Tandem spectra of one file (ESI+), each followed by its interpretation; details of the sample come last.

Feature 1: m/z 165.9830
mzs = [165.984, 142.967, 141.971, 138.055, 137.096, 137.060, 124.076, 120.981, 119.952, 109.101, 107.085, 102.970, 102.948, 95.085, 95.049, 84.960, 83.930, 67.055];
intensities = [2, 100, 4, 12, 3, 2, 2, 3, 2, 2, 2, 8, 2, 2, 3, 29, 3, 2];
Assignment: Likely inorganic or metal-containing ion. This scan alone may not settle the call. Estimated probability 0.78. RT 9.0 min.

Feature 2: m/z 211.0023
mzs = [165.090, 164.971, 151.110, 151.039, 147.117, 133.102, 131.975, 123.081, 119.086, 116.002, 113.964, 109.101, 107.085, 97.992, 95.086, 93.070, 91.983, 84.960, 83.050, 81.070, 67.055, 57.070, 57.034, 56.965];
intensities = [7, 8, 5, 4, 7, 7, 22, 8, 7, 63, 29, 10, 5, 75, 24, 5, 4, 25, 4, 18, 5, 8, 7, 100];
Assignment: By mass alone: 57.034 C3H5O+. RT 8.9 min.

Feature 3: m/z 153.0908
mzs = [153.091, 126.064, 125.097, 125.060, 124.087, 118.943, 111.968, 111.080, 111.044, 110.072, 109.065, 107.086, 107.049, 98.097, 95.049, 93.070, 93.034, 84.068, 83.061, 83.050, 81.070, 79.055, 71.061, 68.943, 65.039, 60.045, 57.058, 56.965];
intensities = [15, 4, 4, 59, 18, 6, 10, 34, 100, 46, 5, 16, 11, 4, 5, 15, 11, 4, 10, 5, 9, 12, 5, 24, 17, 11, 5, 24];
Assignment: Best ion formula, uncertain: C9H13O2+. Estimated probability 0.78. RT 9.0 min.
Peak assignments: 65.039 C5H5+ (loss of C4H8O2); 79.055 C6H7+ (loss of C3H6O2); 81.070 C6H9+ (loss of C3H4O2); 83.050 C5H7O+ (loss of C4H6O); 93.034 C6H5O+ (loss of C3H8O); 93.070 C7H9+ (loss of C2H4O2); 95.049 C6H7O+ (loss of C3H6O); 107.049 C7H7O+ (loss of C2H6O); 107.086 C8H11+ (loss of CH2O2); 109.065 C7H9O+ (loss of C2H4O); 111.044 C6H7O2+ (loss of C3H6); 111.080 C7H11O+ (loss of C2H2O); 125.060 C7H9O2+ (loss of C2H4); 153.091 precursor

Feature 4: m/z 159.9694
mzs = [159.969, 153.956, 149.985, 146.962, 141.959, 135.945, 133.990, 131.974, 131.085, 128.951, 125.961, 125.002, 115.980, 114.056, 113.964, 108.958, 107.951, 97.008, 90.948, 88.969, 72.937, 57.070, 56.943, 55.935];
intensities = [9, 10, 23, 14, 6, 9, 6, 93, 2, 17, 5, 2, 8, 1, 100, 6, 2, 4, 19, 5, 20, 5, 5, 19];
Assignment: Likely inorganic or metal-containing ion. Estimated probability 0.80. RT 8.9 min.

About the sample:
Source: Homo sapiens
MS platform: Q Exactive
Preparation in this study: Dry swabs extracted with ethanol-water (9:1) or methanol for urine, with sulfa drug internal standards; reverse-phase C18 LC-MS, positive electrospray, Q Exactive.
Method: C18 positive ESI, Q Exactive
Run type: standard
Material: standard mix of compounds
Title: Amerindians UrbanizationGradient
